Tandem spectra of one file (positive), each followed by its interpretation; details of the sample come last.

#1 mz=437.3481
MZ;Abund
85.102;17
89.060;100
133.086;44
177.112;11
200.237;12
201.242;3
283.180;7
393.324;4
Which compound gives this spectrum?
[M+H]+ of C23H48O7; a weak lead is CCCCCCCCCCCOCCOCCOCCOCCOCCOCCO or something close to it. Class: Organooxygen compounds. Estimated probability 0.57. Observed at 6.5 min.
Ranked candidates for C23H48O7 [M+H]+: CCCCCCCCCCCOCCOCCOCCOCCOCCOCCO: 57% | something else: 43%
Fragment ions: 85.102: C6H13+ | 89.060: C4H9O2+ | 133.086: C6H13O3+ | 177.112: C8H17O4+

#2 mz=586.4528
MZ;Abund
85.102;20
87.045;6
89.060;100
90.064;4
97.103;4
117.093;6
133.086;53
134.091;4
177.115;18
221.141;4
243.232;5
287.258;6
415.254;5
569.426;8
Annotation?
Likely CCCCCCCCCCCOCCOCCOCCOCCOCCOCCOCCOCCOCCO or a close isomer (C29H60O10, [M+NH4]+). Class: Organooxygen compounds. Estimated probability 0.70. Observed at 6.4 min.
Ranked candidates for C29H60O10 [M+NH4]+: CCCCCCCCCCCOCCOCCOCCOCCOCCOCCOCCOCCOCCO: 70% | something else: 30%
Fragment ions: 85.102: C6H13+ | 87.045: C4H7O2+ | 89.060: C4H9O2+ | 117.093: C6H13O2+ | 133.086: C6H13O3+ | 177.115: C8H17O4+ | 243.232: C15H31O2+ | 287.258: C17H35O3+ | 415.254: C18H39O10+ | 569.426: C29H61O10+ loss of NH3

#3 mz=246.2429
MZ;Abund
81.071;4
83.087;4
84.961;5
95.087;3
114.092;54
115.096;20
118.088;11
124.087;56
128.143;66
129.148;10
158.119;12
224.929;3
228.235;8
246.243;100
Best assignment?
Best ion formula, uncertain: C14H32NO2+. Estimated probability 0.65. Observed at 3.6 min.
Fragment ions: 81.071: C6H9+ | 83.087: C6H11+ | 95.087: C7H11+ | 114.092: C6H12NO+ | 118.088: C5H12NO2+ | 128.143: C8H18N+ | 228.235: C14H30NO+ loss of H2O | 246.243: C14H32NO2+ (precursor)

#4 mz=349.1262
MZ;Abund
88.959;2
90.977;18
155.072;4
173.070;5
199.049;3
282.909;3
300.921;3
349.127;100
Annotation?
Best ion formula, uncertain: C16H22NaO7+. Another ion of the same compound would help confirm this. Observed at 5.3 min.

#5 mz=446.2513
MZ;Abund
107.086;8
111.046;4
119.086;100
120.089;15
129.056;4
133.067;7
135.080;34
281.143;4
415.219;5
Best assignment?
Likely formula C25H32O6 ([M+NH4]+, ion C25H36NO6+). Estimated probability 0.89. Observed at 5.4 min.
Ranked candidates for C25H32O6 [M+NH4]+: Cc1ccc(C2OC(C(O)CO)C3OC(c4ccc(C)c(C)c4)OC(C)C3O2)cc1C: 13% | Cc1ccc(C2OC3COC(c4ccc(C(C)C)cc4)OC3C(C(O)CO)O2)cc1C: 9% | Cc1ccc(C2OCC3OC(c4ccc(C(C)C)cc4)OC(C(O)CO)C3O2)cc1C: 5% | something else: 73%
Fragment ions: 107.086: C8H11+ | 111.046: C6H7O2+ | 119.086: C9H11+ | 133.067: C9H9O+ | 135.080: C9H11O+

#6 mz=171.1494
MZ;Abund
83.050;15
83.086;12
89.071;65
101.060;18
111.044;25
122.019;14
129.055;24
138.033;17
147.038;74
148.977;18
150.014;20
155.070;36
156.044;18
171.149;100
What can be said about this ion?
Likely formula C9H18N2O ([M+H]+, ion C9H19N2O+). Much of the strong signal is not assigned to this ion. Observed at 5.3 min.

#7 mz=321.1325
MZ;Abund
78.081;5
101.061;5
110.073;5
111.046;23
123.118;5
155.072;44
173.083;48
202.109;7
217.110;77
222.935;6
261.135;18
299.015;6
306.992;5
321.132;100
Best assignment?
Ranked ion formulas (unconfirmed): C17H21O6+ (76% of fragment height). The first would be C17H20O6 as [M+H]+. Assuming C17H21O6+: fragment formulas: 217.110 C10H17O5+, 173.083 C8H13O4+, 155.072 C8H11O3+, 123.118 C9H15+, 111.046 C6H7O2+, 101.061 C5H9O2+. Observed at 3.2 min.

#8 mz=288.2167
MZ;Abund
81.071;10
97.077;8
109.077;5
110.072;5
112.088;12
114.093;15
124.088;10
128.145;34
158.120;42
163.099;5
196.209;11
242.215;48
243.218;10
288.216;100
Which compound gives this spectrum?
Best ion formula, uncertain: C15H30NO4+. Estimated probability 0.77. Observed at 9.2 min.
Fragment ions: 81.071: C6H9+ | 114.093: C6H12NO+ | 128.145: C8H18N+ | 158.120: C8H16NO2+ | 196.209: C13H26N+ loss of C2H4O4 | 242.215: C14H28NO2+ loss of CH2O2 | 288.216: C15H30NO4+ (precursor)

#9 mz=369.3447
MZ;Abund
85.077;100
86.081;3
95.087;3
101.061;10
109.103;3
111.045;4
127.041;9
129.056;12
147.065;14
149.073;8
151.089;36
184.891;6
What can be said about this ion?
Small ions: 85.077 C4H9N2+. Ranked ion formulas (unconfirmed): C22H45N2O2+ (77% of fragment height). Observed at 9.2 min.

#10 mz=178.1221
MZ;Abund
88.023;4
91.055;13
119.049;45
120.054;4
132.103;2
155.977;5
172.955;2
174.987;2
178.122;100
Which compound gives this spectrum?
Composition C11H16NO+; not identified further. This scan alone may not settle the call. Estimated probability 0.98. Observed at 4.6 min.
Fragment ions: 91.055: C7H7+ loss of C4H9NO | 119.049: C8H7O+ loss of C3H9N | 178.122: C11H16NO+ (precursor)

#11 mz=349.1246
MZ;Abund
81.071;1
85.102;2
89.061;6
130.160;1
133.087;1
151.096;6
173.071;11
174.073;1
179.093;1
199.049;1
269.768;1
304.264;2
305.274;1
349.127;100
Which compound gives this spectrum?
Small ions: 130.160 C8H20N+, 89.061 C4H9O2+, 85.102 C6H13+, 81.071 C6H9+. Commonly read as 89.061 (polyethylene glycol unit), though other structures fit. Ranked ion formulas (unconfirmed): C13H21N2O9+ (80% of fragment height). Observed at 9.0 min.

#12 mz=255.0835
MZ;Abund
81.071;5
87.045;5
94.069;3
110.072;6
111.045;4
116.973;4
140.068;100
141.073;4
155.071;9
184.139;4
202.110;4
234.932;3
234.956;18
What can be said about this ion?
Small ions: 81.071 C6H9+. Observed at 2.6 min.

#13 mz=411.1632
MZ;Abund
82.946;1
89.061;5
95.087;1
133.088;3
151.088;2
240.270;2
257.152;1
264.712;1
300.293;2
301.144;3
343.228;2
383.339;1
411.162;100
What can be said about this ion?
[M+Na]+ of C18H28O9; a weak lead is 1,4,7,14,17-pentaoxacyclotricosane-8,13,18,23-tetrone, O=C1CCCCC(=O)OCCOC(=O)CCCCC(=O)OCCOCCO1 or something close to it. Another ion of the same compound would help confirm this. Estimated probability 0.50. Observed at 7.8 min.
Fragment ions: 89.061: C4H9O2+ | 95.087: C7H11+ | 133.088: C6H13O3+ | 301.144: C16H22NaO4+ | 411.162: C18H28NaO9+ (precursor)

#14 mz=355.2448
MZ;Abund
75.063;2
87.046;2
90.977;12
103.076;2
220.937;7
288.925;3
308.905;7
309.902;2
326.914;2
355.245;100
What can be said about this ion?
Composition C18H36NaO5+; not identified further. Another ion of the same compound would help confirm this. Observed at 4.8 min.

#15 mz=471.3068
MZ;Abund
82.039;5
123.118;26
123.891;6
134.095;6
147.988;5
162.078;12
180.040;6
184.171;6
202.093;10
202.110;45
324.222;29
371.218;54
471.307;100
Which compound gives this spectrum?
Best ion formula, uncertain: C24H43N2O7+. Estimated probability 0.78. Observed at 4.0 min.
Fragment ions: 123.118: C9H15+ | 147.988: C3H2NO6+ | 162.078: C6H12NO4+ | 184.171: C11H22NO+ | 371.218: C18H31N2O6+ | 471.307: C24H43N2O7+ (precursor)

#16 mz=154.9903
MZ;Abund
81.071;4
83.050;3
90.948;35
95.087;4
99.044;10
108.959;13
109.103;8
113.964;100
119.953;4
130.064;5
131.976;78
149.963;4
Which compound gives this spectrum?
Reads as inorganic or metal-containing ion. Estimated probability 0.80. Observed at 3.5 min.

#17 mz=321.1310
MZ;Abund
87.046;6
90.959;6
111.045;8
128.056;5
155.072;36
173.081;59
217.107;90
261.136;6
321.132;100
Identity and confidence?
Small ions: 87.046 C4H7O2+. Ranked ion formulas (unconfirmed): C12H26KO7+ (94% of fragment height). Observed at 3.8 min.

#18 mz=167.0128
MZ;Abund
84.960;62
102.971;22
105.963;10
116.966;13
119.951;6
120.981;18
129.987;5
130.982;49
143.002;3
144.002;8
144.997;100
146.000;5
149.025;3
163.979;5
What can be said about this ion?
Reads as inorganic or metal-containing ion. Estimated probability 0.80. Observed at 0.4 min.

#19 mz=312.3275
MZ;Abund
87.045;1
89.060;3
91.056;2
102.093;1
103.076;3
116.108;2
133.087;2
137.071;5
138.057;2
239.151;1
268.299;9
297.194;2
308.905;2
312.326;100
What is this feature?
Likely formula C20H41NO ([M+H]+, ion C20H42NO+). Observed at 9.3 min.

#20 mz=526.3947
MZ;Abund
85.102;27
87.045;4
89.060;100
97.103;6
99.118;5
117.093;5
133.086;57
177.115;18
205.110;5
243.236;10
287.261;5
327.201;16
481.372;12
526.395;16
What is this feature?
Likely formula C26H52O9 ([M+NH4]+, ion C26H56NO9+). Class: Carboxylic acids and derivatives. Estimated probability 0.81. Observed at 7.1 min.
Ranked candidates for C26H52O9 [M+NH4]+: CCCCCCCCCCCOCCOCCOCCOCCOCCOCCOCCOC=O (in silico): 14% | something else: 86%
Fragment ions: 85.102: C6H13+ | 89.060: C4H9O2+ | 97.103: C7H13+ | 99.118: C7H15+ | 117.093: C6H13O2+ | 133.086: C6H13O3+ | 177.115: C8H17O4+ | 243.236: C15H31O2+ | 287.261: C17H35O3+ | 327.201: C14H31O8+ | 481.372: C25H53O8+ loss of CH3NO | 526.395: C26H56NO9+ (precursor)

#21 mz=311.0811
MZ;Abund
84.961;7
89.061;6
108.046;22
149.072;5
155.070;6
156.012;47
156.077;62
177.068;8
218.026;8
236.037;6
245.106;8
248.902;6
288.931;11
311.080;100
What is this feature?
[M+H]+ of C12H14N4O4S; best candidate, uncertain: Sulfadimethoxine, COc1cc(NS(=O)(=O)c2ccc(N)cc2)nc(OC)n1. Class: Benzene and substituted derivatives. Estimated probability 0.70. Observed at 3.8 min.
Ranked candidates for C12H14N4O4S [M+H]+: Sulfadimethoxine, COc1cc(NS(=O)(=O)c2ccc(N)cc2)nc(OC)n1: 70% | Sulfadoxine, COc1ncnc(NS(=O)(=O)c2ccc(N)cc2)c1OC: 12% | sulphamoprine, COc1cc(OC)nc(NS(=O)(=O)c2ccc(N)cc2)n1: 8% | something else: 10%
Fragment ions: 89.061: C4H9O2+ | 108.046: C6H6NO+ | 149.072: C8H9N2O+ | 155.070: C8H11O3+ | 156.012: C6H6NO2S+ | 156.077: C6H10N3O2+ | 177.068: C9H9N2O2+ | 236.037: C11H10NO3S+ loss of CH5N3O | 245.106: C12H13N4O2+ loss of H2O2S | 311.080: C12H15N4O4S+ (precursor)

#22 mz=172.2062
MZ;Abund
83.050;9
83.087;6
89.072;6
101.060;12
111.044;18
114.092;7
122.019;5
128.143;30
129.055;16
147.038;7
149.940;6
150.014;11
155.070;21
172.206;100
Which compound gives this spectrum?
Best ion formula, uncertain: C11H26N+. The call may need more than this one scan. Observed at 5.9 min.

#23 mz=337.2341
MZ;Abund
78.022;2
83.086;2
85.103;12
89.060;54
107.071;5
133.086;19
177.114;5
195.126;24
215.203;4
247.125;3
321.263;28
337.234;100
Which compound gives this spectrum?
Likely formula C18H34O4 ([M+Na]+, ion C18H34NaO4+). Another ion of the same compound would help confirm this. Estimated probability 0.76. Observed at 5.7 min.
Fragment ions: 85.103: C6H13+ | 107.071: C4H11O3+ | 215.203: C13H27O2+ | 337.234: C18H34NaO4+ (precursor)

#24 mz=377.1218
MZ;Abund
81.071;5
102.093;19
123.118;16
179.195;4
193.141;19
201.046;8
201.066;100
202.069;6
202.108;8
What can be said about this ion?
Small ions: 123.118 C9H15+, 81.071 C6H9+. Observed at 3.1 min.

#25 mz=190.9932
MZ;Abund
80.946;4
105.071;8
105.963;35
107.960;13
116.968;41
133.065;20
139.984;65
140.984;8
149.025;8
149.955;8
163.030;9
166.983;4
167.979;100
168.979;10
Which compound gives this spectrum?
Reads as inorganic or metal-containing ion. Estimated probability 0.80. Observed at 3.8 min.

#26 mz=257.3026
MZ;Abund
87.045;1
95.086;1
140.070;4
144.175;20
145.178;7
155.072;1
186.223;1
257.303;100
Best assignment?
Composition C17H38N+; not identified further. What was isolated is the M+1 isotope of that ion. Estimated probability 0.98. Observed at 5.9 min.

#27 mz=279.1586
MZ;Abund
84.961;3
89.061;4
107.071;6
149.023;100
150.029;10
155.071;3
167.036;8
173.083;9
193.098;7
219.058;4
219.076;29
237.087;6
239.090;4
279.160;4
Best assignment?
Likely formula C16H22O4 ([M+H]+, ion C16H23O4+). Estimated probability 0.79. Observed at 3.8 min.
Ranked candidates for C16H22O4 [M+H]+: Dibutyl phthalate, CCCCOC(=O)c1ccccc1C(=O)OCCCC: 30% | Diisobutyl phthalate, CC(C)COC(=O)c1ccccc1C(=O)OCC(C)C: 6% | di-sec-butyl phthalate, CCC(C)OC(=O)c1ccccc1C(=O)OC(C)CC: 4% | something else: 60%
Fragment ions: 107.071: C4H11O3+ | 149.023: C8H5O3+ | 167.036: C8H7O4+ | 173.083: C8H13O4+ | 279.160: C16H23O4+ (precursor)

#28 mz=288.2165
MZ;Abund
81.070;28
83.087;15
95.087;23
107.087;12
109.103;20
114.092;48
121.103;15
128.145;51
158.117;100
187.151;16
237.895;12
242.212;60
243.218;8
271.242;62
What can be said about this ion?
Best ion formula, uncertain: C15H30NO4+. Estimated probability 0.50. Observed at 8.7 min.
Fragment ions: 81.070: C6H9+ | 83.087: C6H11+ | 95.087: C7H11+ | 107.087: C8H11+ | 109.103: C8H13+ | 114.092: C6H12NO+ | 121.103: C9H13+ | 128.145: C8H18N+ | 158.117: C8H16NO2+ | 187.151: C14H19+ | 242.212: C14H28NO2+ loss of CH2O2

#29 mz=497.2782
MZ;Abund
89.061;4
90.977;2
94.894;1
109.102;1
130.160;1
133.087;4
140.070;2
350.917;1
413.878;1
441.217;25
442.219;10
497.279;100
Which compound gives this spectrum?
[M+Na]+ of C28H43O4P; best candidate, uncertain: bis(2,4-ditert-butylphenyl) hydrogen phosphate, CC(C)(C)c1ccc(OP(=O)(O)Oc2ccc(C(C)(C)C)cc2C(C)(C)C)c(C(C)(C)C)c1. Another ion of the same compound would help confirm this. Estimated probability 0.54. Observed at 8.2 min.
Fragment ions: 109.102: C8H13+ | 441.217: C24H35NaO4P+ loss of C4H8 | 497.279: C28H43NaO4P+ (precursor)

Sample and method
Organism or sample type: Homo sapiens
Instrument: Q Exactive
Study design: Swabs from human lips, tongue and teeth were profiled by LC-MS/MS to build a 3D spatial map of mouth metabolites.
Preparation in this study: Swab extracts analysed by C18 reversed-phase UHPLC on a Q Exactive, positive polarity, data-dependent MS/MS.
Material: mouth swab
Method: C18 RP-UHPLC, Q Exactive, positive mode
Study: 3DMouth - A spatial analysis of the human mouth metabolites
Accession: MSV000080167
